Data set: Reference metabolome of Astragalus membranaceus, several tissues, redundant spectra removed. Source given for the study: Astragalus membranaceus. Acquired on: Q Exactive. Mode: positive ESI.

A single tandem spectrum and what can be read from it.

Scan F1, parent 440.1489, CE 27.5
(81.0704,19.6) "C6H9+"
(100.0221,10.9) "C4H6NS+"
(109.0652,33.8) "C7H9O+"
(127.0754,15.5) "C7H11O2+"
(137.0598,100.0) "C8H9O2+"
(146.0269,29.1) "C5H8NO2S+"
(229.1071,54.0) "C11H17O5+"
(241.0973,17.5) "C14H13N2O2+ (C5H13NO5S lost)"
(243.1119,16.4)
(247.1180,25.8) "C11H19O6+ (C8H7N3OS lost)"
(255.1128,21.6) "C15H15N2O2+ (C4H11NO5S lost)"
(256.0965,14.1)
(259.1074,16.7) "C14H15N2O3+ (C5H11NO4S lost)"
(285.1230,12.6) "C16H17N2O3+ (C3H9NO4S lost)"
(301.1183,26.7) "C16H17N2O4+ (C3H9NO3S lost)"
(317.1372,15.5) "C16H19N3O4+•"
(422.1378,88.4) "C19H24N3O6S+ (H2O lost)"
(423.1217,22.6) "C19H23N2O7S+ (NH3 lost)"
Interpretation: Ion formula probably C19H26N3O7S+. (p = 0.61)
